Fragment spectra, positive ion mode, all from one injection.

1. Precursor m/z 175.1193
175.1193; 0.38 C6H15N4O2+ precursor / 159.0765; 1.00 / 158.1177; 0.08 / 158.0922; 0.11 C6H12N3O2+ loss of NH3 / 158.0814; 0.18 / 156.1020; 0.07 / 142.0865; 0.07 / 140.1073; 0.17 / 140.0709; 0.09 / 130.0978; 0.15 C5H12N3O+ loss of CH3NO / 130.0866; 0.06 / 129.0742; 0.07 / 128.1073; 0.11 / 128.0709; 0.46 / 116.0708; 0.51 C5H10NO2+ from *CCCC(N)C(=O)O / 115.0868; 0.30 C5H11N2O+ loss of CH4N2O / 114.0552; 0.13 C5H8NO2+ loss of CH7N3 / 113.0711; 0.53 C5H9N2O+ loss of CH6N2O / 112.0759; 0.16 / 101.0599; 0.11 / 98.0602; 0.20 C5H8NO+ loss of CH7N3O / 87.0442; 0.12 C4H7O2+ loss of C2H8N4 / 86.0602; 0.07 C4H8NO+ loss of C2H7N3O / 84.0445; 0.08 C4H6NO+ loss of C2H9N3O / 82.0653; 0.08 C5H8N+ loss of CH7N3O2 / 72.0811; 0.09 C4H10N+ / 70.0655; 0.97 C4H8N+ / 60.0561; 0.31
What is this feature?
[M+H]+ of C6H14N4O2, probably Arginine, NC(N)=NCCCC(N)C(=O)O. Class: Carboxylic acids and derivatives. Retention time: 18 s.
Candidates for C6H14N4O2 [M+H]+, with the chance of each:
  Arginine, NC(N)=NCCCC(N)C(=O)O 88%
  not listed 12%

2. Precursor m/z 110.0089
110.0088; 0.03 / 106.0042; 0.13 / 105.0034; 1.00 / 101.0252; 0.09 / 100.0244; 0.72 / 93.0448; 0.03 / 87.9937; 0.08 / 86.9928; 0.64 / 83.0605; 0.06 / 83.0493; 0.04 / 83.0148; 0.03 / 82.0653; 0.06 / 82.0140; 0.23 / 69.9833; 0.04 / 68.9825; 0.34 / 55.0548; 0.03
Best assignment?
Reads as magnesium adduct ion (MgC3H4NO2+). Retention time: 18 s.

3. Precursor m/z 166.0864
166.0864; 0.81 C9H12NO2+ precursor / 150.0551; 0.08 C8H8NO2+ loss of CH4 / 149.0792; 0.04 / 148.0759; 0.42 C9H10NO+ loss of H2O / 148.0476; 0.06 / 147.0443; 0.18 / 124.0476; 0.23 / 123.0443; 1.00 C7H7O2+ loss of C2H5N / 121.0650; 0.03 / 120.0810; 0.11 C8H10N+ loss of CH2O2 / 120.0527; 0.09 / 119.0494; 0.34 C8H7O+ loss of CH5NO / 103.0543; 0.03 / 96.0525; 0.05 / 96.0444; 0.02 / 95.0492; 0.28 C6H7O+ loss of C3H5NO / 91.0543; 0.05 C7H7+ loss of C2H5NO2 / 84.9598; 0.16 / 78.9673; 0.03 / 75.0266; 0.03 / 74.0239; 0.13 C2H4NO2+ loss of C7H8 / 56.0500; 0.03
Which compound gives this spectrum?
C9H12NO2+; most likely C9H11NO2 as [M+H]+. No structure assigned. Retention time: 20 s.

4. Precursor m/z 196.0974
196.0974; 1.00 C10H14NO3+ precursor / 179.1182; 0.12 / 179.0818; 0.73 / 178.0865; 0.23 C10H12NO2+ loss of H2O / 165.1025; 0.07 / 165.0548; 0.08 C9H9O3+ loss of CH5N / 152.0709; 0.12 C8H10NO2+ loss of C2H4O / 150.0915; 0.20 C9H12NO+ loss of CH2O2 / 145.0499; 0.07 / 137.1075; 0.07 / 133.0763; 0.18 / 133.0323; 0.08 / 127.0392; 0.07 C6H7O3+ loss of C4H7N / 123.0443; 0.07 C7H7O2+ loss of C3H7NO / 120.0281; 0.06 / 118.0323; 0.27 / 101.0599; 0.59 C5H9O2+ loss of C5H5NO / 98.0214; 0.05 / 97.0478; 0.06 / 96.0445; 0.97 C5H6NO+ / 87.0441; 0.16 C4H7O2+ / 85.0286; 0.14 C4H5O2+ / 83.0493; 0.13 C5H7O+ / 73.0287; 0.08 C3H5O2+ / 72.0811; 0.05 C4H10N+ / 70.0654; 0.07 C4H8N+ / 69.0338; 0.06 C4H5O+ / 55.0548; 0.27 C4H7+
Identity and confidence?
Tentative composition C10H14NO3+. Retention time: 21 s.

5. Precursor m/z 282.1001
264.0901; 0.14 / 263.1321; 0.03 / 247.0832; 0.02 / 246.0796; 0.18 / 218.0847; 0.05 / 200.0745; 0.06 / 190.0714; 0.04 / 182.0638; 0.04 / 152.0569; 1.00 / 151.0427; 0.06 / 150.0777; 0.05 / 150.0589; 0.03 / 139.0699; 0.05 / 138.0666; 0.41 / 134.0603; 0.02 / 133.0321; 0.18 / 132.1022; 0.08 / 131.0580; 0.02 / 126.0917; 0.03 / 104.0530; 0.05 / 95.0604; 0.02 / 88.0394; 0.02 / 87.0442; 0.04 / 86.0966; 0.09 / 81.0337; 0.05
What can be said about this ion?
Tentative composition C10H20NO6S+. This scan alone may not settle the call. Much of the strong signal is not assigned to this ion. Retention time: 21 s.

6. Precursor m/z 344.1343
327.1270; 0.12 / 326.1235; 0.62 C15H20NO7+ loss of H2O / 309.1171; 0.08 / 308.1129; 0.40 C15H18NO6+ loss of 2 H2O / 280.1181; 0.29 C14H18NO5+ loss of CH2O2 + H2O / 260.0920; 0.11 C14H14NO4+ loss of CH8O4 / 228.1709; 0.11 / 194.0816; 0.09 C10H12NO3+ / 183.1496; 0.11 / 182.0816; 0.23 C9H12NO3+ / 175.1192; 0.14 / 165.0549; 0.24 C9H9O3+ / 158.0814; 0.19 C7H12NO3+ / 148.0759; 0.17 C9H10NO+ / 144.0658; 0.09 C6H10NO3+ / 143.1182; 0.09 / 140.0710; 0.09 C7H10NO2+ / 136.0761; 0.20 C8H10NO+ / 132.1022; 0.08 C6H14NO2+ / 129.1025; 1.00 / 127.0393; 0.07 C6H7O3+ / 116.0708; 0.24 C5H10NO2+ / 112.0872; 0.08 / 97.0285; 0.09 C5H5O2+ / 86.0965; 0.14 C5H12N+ / 84.0809; 0.41 C5H10N+ / 72.0811; 0.14 C4H10N+ / 70.0655; 0.32 C4H8N+
Best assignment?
Composition C15H22NO8+; not identified further. Retention time: 22 s.

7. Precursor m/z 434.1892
434.1892; 1.00 C17H32N5O4S2+ precursor / 416.1786; 0.07 C17H30N5O3S2+ loss of H2O / 392.1783; 0.04 C15H30N5O3S2+ loss of C2H2O / 323.1571; 0.14 C12H27N4O2S2+ / 306.1305; 0.06 C12H24N3O2S2+ / 304.1158; 0.02 C12H22N3O2S2+ / 272.1428; 0.05 C12H22N3O2S+ / 266.0992; 0.04 C9H20N3O2S2+ / 257.1970; 0.04 C12H25N4O2+ / 240.1708; 0.05 C12H22N3O2+ / 235.0573; 0.04 / 201.0697; 0.29 / 183.1133; 0.06 C9H15N2O2+ / 170.1005; 0.04 / 169.0973; 0.49 C8H13N2O2+ / 159.0589; 0.05 C6H11N2OS+ / 151.0868; 0.04 C8H11N2O+ / 137.0462; 0.11 / 129.1389; 0.03 C7H17N2+ / 127.0869; 0.20 C6H11N2O+ / 112.1122; 0.05 C7H14N+ / 112.0395; 0.05 C5H6NO2+ / 110.0965; 0.04 C7H12N+ / 84.0809; 0.05 C5H10N+ / 75.0920; 0.02 C3H11N2+ / 72.0811; 0.28 C4H10N+ / 70.0655; 0.10 C4H8N+ / 58.0656; 0.03 C3H8N+
Which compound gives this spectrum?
C17H32N5O4S2+; most likely C17H31N5O4S2 as [M+H]+. No structure assigned. Class: Carboxylic acids and derivatives. Retention time: 25 s.

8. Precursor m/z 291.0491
291.0493; 0.20 C10H12KN4O4+ precursor / 237.1601; 0.06 / 176.9998; 0.03 / 176.0053; 0.06 / 175.0229; 0.02 / 175.0020; 1.00 / 174.0388; 0.04 / 159.0279; 0.27 / 157.1337; 0.07 / 142.1231; 0.03 / 132.1022; 0.19 / 129.1024; 0.03 / 129.0549; 0.06 C6H9O3+ / 127.0392; 0.07 / 112.0871; 0.03 / 111.0443; 0.04 C6H7O2+ / 109.0287; 0.06 C6H5O2+ / 99.0441; 0.03 / 86.0966; 0.24 / 85.0286; 0.03 / 84.0810; 0.03 / 83.0493; 0.06 C5H7O+ / 81.0338; 0.02 / 72.0812; 0.03 / 70.0655; 0.08 C4H8N+ / 69.0339; 0.09 C4H5O+
Best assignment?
Tentatively Deoxyinosine, O=c1[nH]cnc2c1ncn2C1CC(O)C(CO)O1 or a related isomer (C10H12N4O4, [M+K]+). This ion alone may not settle the call. Retention time: 25 s.

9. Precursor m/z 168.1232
152.1000; 0.03 / 152.0708; 0.15 / 151.0966; 0.48 C6H15O4+ loss of NH3 / 151.0871; 0.16 / 150.0915; 0.10 / 150.0552; 0.09 / 149.1075; 0.03 / 146.0301; 0.05 / 140.0709; 0.03 / 133.0862; 0.10 C6H13O3+ loss of H2O + NH3 / 128.0195; 0.12 / 127.0755; 0.03 / 126.0553; 0.04 / 125.0712; 0.03 / 124.0759; 0.03 / 123.0806; 0.07 / 112.0871; 0.03 / 111.0441; 0.04 / 110.0088; 0.03 / 109.0762; 0.05 / 109.0650; 0.09 / 107.0704; 0.05 C4H11O3+ loss of C2H7NO / 107.0493; 0.05 / 90.0631; 0.04 / 89.0598; 1.00 C4H9O2+ loss of C2H9NO2 / 84.9598; 0.05 / 81.0701; 0.05 / 70.0655; 0.07
What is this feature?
[M+NH4]+ of C6H14O4; best candidate, uncertain: Triethylene glycol, OCCOCCOCCO. Retention time: 25 s.
Candidates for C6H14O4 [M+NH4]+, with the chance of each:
  Triethylene glycol, OCCOCCOCCO 70%
  not listed 30%

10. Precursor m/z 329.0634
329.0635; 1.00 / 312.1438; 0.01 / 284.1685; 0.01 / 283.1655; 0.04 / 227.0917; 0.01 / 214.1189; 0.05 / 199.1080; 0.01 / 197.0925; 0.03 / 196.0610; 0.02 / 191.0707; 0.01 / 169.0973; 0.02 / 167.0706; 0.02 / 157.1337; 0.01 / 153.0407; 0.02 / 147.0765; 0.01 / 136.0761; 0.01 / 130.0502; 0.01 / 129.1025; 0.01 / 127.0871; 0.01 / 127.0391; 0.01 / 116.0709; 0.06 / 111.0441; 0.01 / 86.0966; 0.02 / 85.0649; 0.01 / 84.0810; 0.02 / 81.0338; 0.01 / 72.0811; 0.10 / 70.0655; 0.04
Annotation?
Fragments with one fitting formula: 169.0973 C8H13N2O2+, 167.0706 C9H11O3+, 147.0765 C5H11N2O3+, 136.0761 C8H10NO+, 130.0502 C5H8NO3+, 129.1025 C6H13N2O+, 127.0871 C6H11N2O+, 127.0391 C6H7O3+, 116.0709 C5H10NO2+, 111.0441 C6H7O2+, 86.0966 C5H12N+, 85.0649 C5H9O+, 84.0810 C5H10N+, 81.0338 C5H5O+, 72.0811 C4H10N+, 70.0655 C4H8N+. Often a marker: 84.0810 (lysine or pipecolate immonium), 70.0655 (proline immonium); isomers are possible. No formula scored well. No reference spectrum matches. Retention time: 25 s.

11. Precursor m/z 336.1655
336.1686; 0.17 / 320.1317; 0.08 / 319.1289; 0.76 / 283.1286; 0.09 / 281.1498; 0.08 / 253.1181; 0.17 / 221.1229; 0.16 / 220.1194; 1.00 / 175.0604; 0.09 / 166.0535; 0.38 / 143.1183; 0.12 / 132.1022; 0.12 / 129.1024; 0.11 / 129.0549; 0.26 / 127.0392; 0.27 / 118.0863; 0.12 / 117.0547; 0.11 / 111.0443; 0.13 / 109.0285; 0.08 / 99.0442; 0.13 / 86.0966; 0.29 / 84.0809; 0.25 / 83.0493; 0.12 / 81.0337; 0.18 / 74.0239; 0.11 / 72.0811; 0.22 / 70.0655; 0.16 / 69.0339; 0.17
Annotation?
Tentative composition C14H26NO8+. This scan alone may not settle the call. Retention time: 27 s.

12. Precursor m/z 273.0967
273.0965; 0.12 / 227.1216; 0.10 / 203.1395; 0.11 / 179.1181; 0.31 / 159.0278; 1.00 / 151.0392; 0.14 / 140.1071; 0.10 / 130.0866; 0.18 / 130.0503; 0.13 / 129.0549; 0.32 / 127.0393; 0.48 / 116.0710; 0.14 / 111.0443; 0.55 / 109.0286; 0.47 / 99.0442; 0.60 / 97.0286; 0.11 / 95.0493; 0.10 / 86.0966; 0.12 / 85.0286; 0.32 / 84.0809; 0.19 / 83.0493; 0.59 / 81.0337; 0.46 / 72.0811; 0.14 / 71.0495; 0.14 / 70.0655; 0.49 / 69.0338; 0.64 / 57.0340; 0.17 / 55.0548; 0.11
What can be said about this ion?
Mass differences fit C6H10O4 to 127.0393, C6H10O5 to 111.0443. Fragments with one fitting formula: 130.0866 C6H12NO2+, 130.0503 C5H8NO3+, 129.0549 C6H9O3+, 127.0393 C6H7O3+, 116.0710 C5H10NO2+, 111.0443 C6H7O2+, 109.0286 C6H5O2+, 99.0442 C5H7O2+, 97.0286 C5H5O2+, 95.0493 C6H7O+, 86.0966 C5H12N+, 85.0286 C4H5O2+, 84.0809 C5H10N+, 83.0493 C5H7O+, 81.0337 C5H5O+, 72.0811 C4H10N+, 71.0495 C4H7O+, 70.0655 C4H8N+, 69.0338 C4H5O+, 57.0340 C3H5O+, 55.0548 C4H7+. Often a marker: 84.0809 (lysine or pipecolate immonium), 70.0655 (proline immonium); isomers are possible. No formula scored well. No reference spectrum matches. Retention time: 27 s.

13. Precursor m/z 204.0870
186.1126; 0.03 / 186.0765; 0.05 C8H12NO4+ loss of H2O / 186.0587; 0.06 / 169.0860; 0.04 / 168.0658; 0.04 / 159.1210; 0.05 / 158.1177; 0.44 / 158.0813; 0.03 / 148.0607; 0.32 C5H10NO4+ loss of C3H4O / 144.0658; 0.05 C6H10NO3+ loss of C2H4O2 / 140.0710; 0.06 C7H10NO2+ loss of CH2O2 + H2O / 138.0553; 0.05 C7H8NO2+ loss of CH6O3 / 131.0535; 0.06 / 130.0502; 1.00 C5H8NO3+ loss of C3H6O2 / 126.0552; 0.03 / 123.0807; 0.02 / 108.0446; 0.03 / 102.0551; 0.23 C4H8NO2+ / 98.0966; 0.04 C6H12N+ / 98.0601; 0.03 / 90.0550; 0.09 C3H8NO2+ / 86.0965; 0.07 C5H12N+ / 86.0602; 0.06 C4H8NO+ / 84.0446; 0.34 C4H6NO+ / 72.0811; 0.03 / 70.0655; 0.04 / 60.0449; 0.04 C2H6NO+ / 57.0340; 0.08 C3H5O+
What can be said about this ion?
Tentatively 2-(propanoylamino)pentanedioic acid, CCC(=O)NC(CCC(=O)O)C(=O)O or a related isomer (C8H13NO5, [M+H]+). Class: Carboxylic acids and derivatives. Retention time: 28 s.
Candidates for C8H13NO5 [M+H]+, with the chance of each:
  2-(propanoylamino)pentanedioic acid, CCC(=O)NC(CCC(=O)O)C(=O)O 42%
  not listed 58%

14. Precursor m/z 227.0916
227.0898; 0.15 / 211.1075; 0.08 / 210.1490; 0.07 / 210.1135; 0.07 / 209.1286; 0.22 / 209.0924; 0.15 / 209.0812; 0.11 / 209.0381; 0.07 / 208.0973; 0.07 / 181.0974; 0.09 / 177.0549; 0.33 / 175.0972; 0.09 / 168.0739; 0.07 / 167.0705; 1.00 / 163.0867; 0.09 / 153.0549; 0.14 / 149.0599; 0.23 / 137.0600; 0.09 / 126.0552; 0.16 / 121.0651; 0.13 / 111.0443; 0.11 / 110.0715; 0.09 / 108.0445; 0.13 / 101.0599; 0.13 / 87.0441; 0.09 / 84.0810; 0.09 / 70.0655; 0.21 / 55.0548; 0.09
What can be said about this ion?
Mass differences fit H2O to 209.0812, C2H4O2 to 167.0705. Fragments with one fitting formula: 153.0549 C8H9O3+, 137.0600 C8H9O2+, 121.0651 C8H9O+, 111.0443 C6H7O2+, 110.0715 C5H8N3+, 108.0445 C6H6NO+, 101.0599 C5H9O2+, 87.0441 C4H7O2+, 84.0810 C5H10N+, 70.0655 C4H8N+, 55.0548 C4H7+. Often a marker: 70.0655 (proline immonium); isomers are possible. No formula scored well. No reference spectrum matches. Retention time: 28 s.

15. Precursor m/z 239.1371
239.1375; 1.00 C10H20N2NaO3+ precursor / 223.1442; 0.09 / 222.1129; 0.09 / 222.0756; 0.05 / 221.1285; 0.06 / 195.1244; 0.06 / 195.0659; 0.12 / 194.0819; 0.08 / 193.0977; 0.22 / 182.0816; 0.33 / 165.0549; 0.25 / 140.0681; 0.23 C5H11NNaO2+ loss of C5H9NO / 140.0346; 0.20 / 137.0794; 0.05 / 137.0601; 0.08 C8H9O2+ / 136.0760; 0.56 C8H10NO+ / 122.0602; 0.08 C7H8NO+ / 112.0871; 0.05 / 110.0604; 0.07 C6H8NO+ / 108.0445; 0.07 C6H6NO+ / 101.0599; 0.11 C5H9O2+ / 89.0598; 0.08 C4H9O2+ / 87.0441; 0.05 C4H7O2+ / 85.0649; 0.06 C5H9O+ / 84.0809; 0.05 C5H10N+ / 70.0655; 0.09 C4H8N+ / 60.0812; 0.05 C3H10N+ / 55.0547; 0.07 C4H7+
Which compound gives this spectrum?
Tentative composition C10H20N2NaO3+. Class: Carboxylic acids and derivatives. Retention time: 29 s.

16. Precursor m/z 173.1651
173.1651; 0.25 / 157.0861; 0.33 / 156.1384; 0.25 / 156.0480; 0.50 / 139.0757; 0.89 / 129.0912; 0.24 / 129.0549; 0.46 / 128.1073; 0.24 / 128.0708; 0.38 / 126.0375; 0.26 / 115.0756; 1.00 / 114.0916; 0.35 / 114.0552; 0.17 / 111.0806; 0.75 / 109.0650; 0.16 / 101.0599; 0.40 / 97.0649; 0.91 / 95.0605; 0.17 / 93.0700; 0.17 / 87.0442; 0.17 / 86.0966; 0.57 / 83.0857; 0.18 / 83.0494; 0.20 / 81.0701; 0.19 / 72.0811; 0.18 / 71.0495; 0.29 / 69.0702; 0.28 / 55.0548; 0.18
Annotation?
C9H21N2O+; most likely C9H20N2O as [M+H]+. No structure assigned. Much of the strong signal is not assigned to this ion. Retention time: 30 s.

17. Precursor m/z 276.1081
276.1079; 0.03 C11H18NO7+ precursor / 260.1492; 0.07 / 258.1338; 0.03 / 242.1388; 0.04 / 230.1386; 0.04 / 214.1443; 0.05 / 201.1238; 0.04 / 186.0765; 0.12 C8H12NO4+ loss of C3H6O3 / 174.1318; 0.02 / 173.1287; 0.17 / 168.0657; 0.17 C8H10NO3+ / 159.0277; 0.05 / 144.0658; 0.20 C6H10NO3+ / 139.0586; 0.08 / 138.0553; 1.00 C7H8NO2+ / 126.0552; 0.16 C6H8NO2+ / 123.0555; 0.05 / 109.0286; 0.03 / 98.0601; 0.07 C5H8NO+ / 96.0444; 0.04 C5H6NO+ / 86.0965; 0.11 C5H12N+ / 84.0810; 0.02 / 84.0445; 0.04 C4H6NO+ / 81.0337; 0.02 / 70.0655; 0.02 / 60.0449; 0.02
Best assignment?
[M+H-H2O]+ of C11H19NO8, probably N-Acetylmuramic Acid, CC(=O)NC1C(O)OC(CO)C(O)C1OC(C)C(=O)O. Class: Organooxygen compounds. Retention time: 32 s.
Candidates, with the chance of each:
  N-Acetylmuramic Acid, CC(=O)NC1C(O)OC(CO)C(O)C1OC(C)C(=O)O as [M+H-H2O]+ 74%
  CC(O)=NC1C2OCC(O2)C(O)C1OC(C)C(=O)O as [M+H]+ 13%
  not listed 13%

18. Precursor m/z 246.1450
246.1454; 0.12 C10H20N3O4+ precursor / 230.1219; 0.06 / 229.1184; 0.52 C10H17N2O4+ loss of NH3 / 213.0955; 0.12 / 212.0920; 1.00 / 200.1399; 0.35 C9H18N3O2+ loss of CH2O2 / 200.1287; 0.15 / 187.1081; 0.56 C8H15N2O3+ loss of C2H5NO / 183.1131; 0.18 C9H15N2O2+ loss of CH5NO2 / 169.0973; 0.08 C8H13N2O2+ loss of C2H7NO2 / 167.0900; 0.09 / 166.0865; 0.96 C9H12NO2+ loss of CH8N2O2 / 155.1180; 0.10 C8H15N2O+ loss of C2H5NO3 / 143.1182; 0.24 C7H15N2O+ / 141.1026; 0.75 C7H13N2O+ / 132.1022; 0.28 C6H14NO2+ / 124.0396; 0.12 C6H6NO2+ / 115.0756; 0.06 C6H11O2+ / 114.1028; 0.09 C5H12N3+ / 113.1074; 0.07 C6H13N2+ / 110.0238; 0.16 C5H4NO2+ / 98.0237; 0.22 C4H4NO2+ / 87.0554; 0.58 C3H7N2O+ / 86.0965; 0.67 C5H12N+ / 85.0398; 0.08 C3H5N2O+ / 84.0809; 0.06 C5H10N+ / 72.0811; 0.09 C4H10N+ / 69.0702; 0.23 C5H9+
Which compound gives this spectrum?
C10H20N3O4+; most likely C10H19N3O4 as [M+H]+. No structure assigned. Class: Carboxylic acids and derivatives. Retention time: 34 s.
Candidates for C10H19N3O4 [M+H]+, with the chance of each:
  Asparaginyl-Isoleucine, CCC(C)C(NC(=O)C(N)CC(N)=O)C(=O)O 18%
  Asn-Leu, CC(C)CC(NC(=O)C(N)CC(N)=O)C(=O)O 4%
  not listed 78%

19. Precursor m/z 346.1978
329.1717; 0.03 / 311.1602; 0.06 C15H23N2O5+ loss of H2O + NH3 / 293.1497; 0.07 C15H21N2O4+ loss of 2 H2O + NH3 / 247.1286; 0.05 C10H19N2O5+ loss of C5H9NO / 233.1134; 0.03 / 214.1637; 0.03 / 213.1600; 0.23 C11H21N2O2+ / 200.1396; 0.07 C9H18N3O2+ / 194.0816; 0.02 / 186.1685; 0.06 / 186.1128; 0.15 C9H16NO3+ / 185.1652; 0.71 C10H21N2O+ / 183.1133; 0.03 / 173.1286; 0.03 / 168.1020; 0.03 / 150.0916; 0.04 / 148.0603; 0.02 / 143.1179; 0.02 / 129.1025; 0.03 / 116.0708; 0.06 C5H10NO2+ / 87.0999; 0.04 / 86.0966; 1.00 C5H12N+ / 84.0810; 0.04 / 73.0844; 0.02 / 72.0811; 0.43 C4H10N+ / 70.0654; 0.06 C4H8N+
Identity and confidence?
Tentatively Leu-Asp-Val, CC(C)CC(N)C(=O)NC(CC(=O)O)C(=O)NC(C(=O)O)C(C)C or a related isomer (C15H27N3O6, [M+H]+). Retention time: 36 s.

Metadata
Source: Homo sapiens
Mass spectrometer: Q Exactive
Study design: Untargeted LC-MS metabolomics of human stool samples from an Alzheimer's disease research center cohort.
Sample metadata: material: stool
Study: U19 Stanford ADRC Samples
